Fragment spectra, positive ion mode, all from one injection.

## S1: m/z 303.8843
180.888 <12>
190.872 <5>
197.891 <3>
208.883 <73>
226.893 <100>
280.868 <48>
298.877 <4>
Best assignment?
Likely inorganic or metal-containing ion. Confidence 0.80. Elutes at 0.6 min.

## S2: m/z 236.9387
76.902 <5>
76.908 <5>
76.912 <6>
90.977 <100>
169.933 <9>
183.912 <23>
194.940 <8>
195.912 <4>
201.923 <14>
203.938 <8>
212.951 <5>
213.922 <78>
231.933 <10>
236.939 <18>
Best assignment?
Likely inorganic or metal-containing ion. Confidence 0.80. Elutes at 0.6 min.

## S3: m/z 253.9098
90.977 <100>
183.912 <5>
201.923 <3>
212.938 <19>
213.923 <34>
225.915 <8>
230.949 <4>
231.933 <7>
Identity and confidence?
Likely inorganic or metal-containing ion. Confidence 0.80. Elutes at 0.7 min.

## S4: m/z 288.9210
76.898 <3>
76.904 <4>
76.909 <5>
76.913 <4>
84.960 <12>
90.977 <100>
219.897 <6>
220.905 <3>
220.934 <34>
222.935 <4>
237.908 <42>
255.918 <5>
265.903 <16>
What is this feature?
Likely inorganic or metal-containing ion. Confidence 0.80. Elutes at 0.7 min.

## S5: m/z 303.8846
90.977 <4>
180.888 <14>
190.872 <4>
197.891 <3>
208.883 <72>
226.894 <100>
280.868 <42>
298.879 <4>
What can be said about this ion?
Likely inorganic or metal-containing ion. Confidence 0.80. Elutes at 0.7 min.

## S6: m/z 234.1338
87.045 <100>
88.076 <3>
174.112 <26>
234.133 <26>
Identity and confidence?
Precursor loses C2H4O2 to 174.112. Tentatively 2-[2-acetyloxyethyl(2-hydroxyethyl)amino]ethyl acetate, CC(=O)OCCN(CCO)CCOC(C)=O (C10H19NO5, [M+H]+). Confidence 0.64. Elutes at 0.7 min.
Ranked candidates for C10H19NO5 [M+H]+: 2-[2-acetyloxyethyl(2-hydroxyethyl)amino]ethyl acetate, CC(=O)OCCN(CCO)CCOC(C)=O, p=64% | other, p=36%

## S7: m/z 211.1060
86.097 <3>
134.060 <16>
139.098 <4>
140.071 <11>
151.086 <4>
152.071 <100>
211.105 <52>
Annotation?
Fragments with one fitting formula: 152.071 C8H10NO2+, 140.071 C7H10NO2+. Formula: undetermined. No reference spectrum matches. Elutes at 0.8 min.

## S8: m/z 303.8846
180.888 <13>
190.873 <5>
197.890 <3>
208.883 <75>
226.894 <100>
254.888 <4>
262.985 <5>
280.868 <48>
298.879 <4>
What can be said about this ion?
Likely inorganic or metal-containing ion. Confidence 0.80. Elutes at 0.8 min.

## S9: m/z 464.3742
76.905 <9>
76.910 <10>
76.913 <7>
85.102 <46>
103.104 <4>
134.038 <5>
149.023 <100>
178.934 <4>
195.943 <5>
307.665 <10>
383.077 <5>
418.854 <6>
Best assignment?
Likely formula C28H46O4 ([M+NH4]+, ion C28H50NO4+). Confidence 0.80. Elutes at 0.8 min.
Ranked candidates for C28H46O4 [M+NH4]+: Didecyl phthalate, CCCCCCCCCCOC(=O)c1ccccc1C(=O)OCCCCCCCCCC, p=23% | 2-(15-methyl-6-propylhexadecan-7-yl)oxycarbonylbenzoic acid, CCCCCC(CCC)C(CCCCCCCC(C)C)OC(=O)c1ccccc1C(=O)O, p=3% | other, p=74%

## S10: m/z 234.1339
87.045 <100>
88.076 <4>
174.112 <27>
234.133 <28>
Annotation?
Precursor loses C2H4O2 to 174.112. Assigned ions: 174.112 C8H16NO3+, 87.045 C4H7O2+. Tentatively 2-[2-acetyloxyethyl(2-hydroxyethyl)amino]ethyl acetate, CC(=O)OCCN(CCO)CCOC(C)=O (C10H19NO5, [M+H]+). Confidence 0.64. Elutes at 0.8 min.
Ranked candidates for C10H19NO5 [M+H]+: 2-[2-acetyloxyethyl(2-hydroxyethyl)amino]ethyl acetate, CC(=O)OCCN(CCO)CCOC(C)=O, p=64% | other, p=36%

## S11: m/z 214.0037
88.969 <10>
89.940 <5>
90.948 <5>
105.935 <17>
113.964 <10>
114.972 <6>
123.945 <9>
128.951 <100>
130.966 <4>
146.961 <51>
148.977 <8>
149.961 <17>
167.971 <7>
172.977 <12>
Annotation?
Likely inorganic or metal-containing ion. Confidence 0.80. Elutes at 0.8 min.

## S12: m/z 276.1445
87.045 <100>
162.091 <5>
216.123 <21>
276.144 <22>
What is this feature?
Precursor loses C2H4O2 to 216.123. [M+H]+ of C12H21NO6, probably 2-[bis(2-acetyloxyethyl)amino]ethyl acetate, CC(=O)OCCN(CCOC(C)=O)CCOC(C)=O. Likely class: Carboxylic acids and derivatives. Confidence 0.76. Elutes at 0.9 min.
Ranked candidates for C12H21NO6 [M+H]+: 2-[bis(2-acetyloxyethyl)amino]ethyl acetate, CC(=O)OCCN(CCOC(C)=O)CCOC(C)=O, p=76% | other, p=24%

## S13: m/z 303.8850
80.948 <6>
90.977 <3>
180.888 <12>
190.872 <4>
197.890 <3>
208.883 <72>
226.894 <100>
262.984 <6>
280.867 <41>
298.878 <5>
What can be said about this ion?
Likely inorganic or metal-containing ion. Confidence 0.80. Elutes at 0.9 min.

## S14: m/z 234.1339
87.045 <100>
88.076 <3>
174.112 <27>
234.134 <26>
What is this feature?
Precursor loses C2H4O2 to 174.112. Tentatively 2-[2-acetyloxyethyl(2-hydroxyethyl)amino]ethyl acetate, CC(=O)OCCN(CCO)CCOC(C)=O (C10H19NO5, [M+H]+). Likely class: Carboxylic acids and derivatives. Confidence 0.64. Elutes at 0.9 min.
Ranked candidates for C10H19NO5 [M+H]+: 2-[2-acetyloxyethyl(2-hydroxyethyl)amino]ethyl acetate, CC(=O)OCCN(CCO)CCOC(C)=O, p=64% | other, p=36%

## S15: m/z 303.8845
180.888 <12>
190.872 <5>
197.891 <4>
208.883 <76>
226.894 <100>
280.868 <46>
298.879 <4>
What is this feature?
Likely inorganic or metal-containing ion. Confidence 0.80. Elutes at 1.0 min.

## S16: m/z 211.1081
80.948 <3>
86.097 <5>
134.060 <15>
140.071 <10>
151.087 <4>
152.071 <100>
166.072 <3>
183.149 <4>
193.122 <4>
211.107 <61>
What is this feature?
Tentatively CC(=O)NCc1c(CO)cnc(C)c1O (C10H14N2O3, [M+H]+). Confidence 0.53. Elutes at 1.0 min.
Ranked candidates for C10H14N2O3 [M+H]+: CC(=O)NCc1c(CO)cnc(C)c1O, p=53% | other, p=47%

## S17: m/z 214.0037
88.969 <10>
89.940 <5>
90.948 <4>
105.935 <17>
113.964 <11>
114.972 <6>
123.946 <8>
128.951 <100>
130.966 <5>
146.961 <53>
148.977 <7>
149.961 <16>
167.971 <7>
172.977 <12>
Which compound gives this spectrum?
Likely inorganic or metal-containing ion. Confidence 0.80. Elutes at 1.0 min.

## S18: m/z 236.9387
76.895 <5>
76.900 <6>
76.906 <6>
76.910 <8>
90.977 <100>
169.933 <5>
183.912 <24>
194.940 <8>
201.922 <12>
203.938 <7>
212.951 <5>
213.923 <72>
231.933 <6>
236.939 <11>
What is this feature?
Likely inorganic or metal-containing ion. Confidence 0.80. Elutes at 1.1 min.

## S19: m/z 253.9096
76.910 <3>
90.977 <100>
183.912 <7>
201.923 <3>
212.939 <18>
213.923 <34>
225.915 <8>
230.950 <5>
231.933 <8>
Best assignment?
Likely inorganic or metal-containing ion. Confidence 0.80. Elutes at 1.1 min.

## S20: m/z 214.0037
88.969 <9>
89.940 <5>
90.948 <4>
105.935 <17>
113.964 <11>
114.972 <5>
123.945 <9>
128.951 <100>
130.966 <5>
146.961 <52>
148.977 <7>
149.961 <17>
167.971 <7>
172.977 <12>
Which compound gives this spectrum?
Likely inorganic or metal-containing ion. Confidence 0.80. Elutes at 1.1 min.

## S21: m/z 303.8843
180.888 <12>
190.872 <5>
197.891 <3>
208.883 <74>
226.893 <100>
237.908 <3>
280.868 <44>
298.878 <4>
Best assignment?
Likely inorganic or metal-containing ion. Confidence 0.80. Elutes at 1.1 min.

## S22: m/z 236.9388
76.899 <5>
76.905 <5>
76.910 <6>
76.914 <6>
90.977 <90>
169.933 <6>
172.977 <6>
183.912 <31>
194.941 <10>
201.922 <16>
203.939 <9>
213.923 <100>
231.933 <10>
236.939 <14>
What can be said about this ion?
Likely inorganic or metal-containing ion. Confidence 0.80. Elutes at 1.2 min.

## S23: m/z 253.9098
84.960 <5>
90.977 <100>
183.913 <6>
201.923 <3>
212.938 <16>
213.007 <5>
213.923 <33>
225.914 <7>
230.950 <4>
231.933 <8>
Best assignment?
Likely inorganic or metal-containing ion. Confidence 0.80. Elutes at 1.2 min.

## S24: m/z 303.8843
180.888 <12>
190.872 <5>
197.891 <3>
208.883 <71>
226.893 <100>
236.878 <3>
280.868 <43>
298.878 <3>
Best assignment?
Likely inorganic or metal-containing ion. Confidence 0.80. Elutes at 1.2 min.

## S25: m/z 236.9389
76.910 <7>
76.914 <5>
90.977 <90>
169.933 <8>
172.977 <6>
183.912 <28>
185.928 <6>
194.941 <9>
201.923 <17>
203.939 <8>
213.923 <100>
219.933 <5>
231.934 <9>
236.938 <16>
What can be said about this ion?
Likely inorganic or metal-containing ion. Confidence 0.80. Elutes at 1.2 min.

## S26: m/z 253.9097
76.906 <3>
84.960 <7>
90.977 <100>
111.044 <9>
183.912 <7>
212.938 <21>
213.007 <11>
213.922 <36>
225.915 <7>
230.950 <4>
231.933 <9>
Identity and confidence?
Likely inorganic or metal-containing ion. Confidence 0.80. Elutes at 1.3 min.

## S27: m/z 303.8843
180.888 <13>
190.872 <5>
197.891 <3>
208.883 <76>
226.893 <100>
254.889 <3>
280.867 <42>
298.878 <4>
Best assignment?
Likely inorganic or metal-containing ion. Confidence 0.80. Elutes at 1.3 min.

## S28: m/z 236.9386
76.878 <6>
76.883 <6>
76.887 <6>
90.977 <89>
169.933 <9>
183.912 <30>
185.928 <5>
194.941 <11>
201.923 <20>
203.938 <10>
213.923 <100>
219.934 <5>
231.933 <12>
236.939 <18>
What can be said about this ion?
Likely inorganic or metal-containing ion. Confidence 0.80. Elutes at 1.3 min.

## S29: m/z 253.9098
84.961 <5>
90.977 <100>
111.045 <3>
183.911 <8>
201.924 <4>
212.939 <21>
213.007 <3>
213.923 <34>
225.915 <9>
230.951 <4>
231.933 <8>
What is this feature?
Likely inorganic or metal-containing ion. Confidence 0.80. Elutes at 1.3 min.

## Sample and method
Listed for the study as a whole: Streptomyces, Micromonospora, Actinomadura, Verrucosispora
Mass spectrometer: Q Exactive
Sample metadata: medium: medium A1; extract: ethyl acetate; material: bacterial culture crude extract; strain: PTE-054; method: Q Exactive, C18, positive mode; time: 7 days
Data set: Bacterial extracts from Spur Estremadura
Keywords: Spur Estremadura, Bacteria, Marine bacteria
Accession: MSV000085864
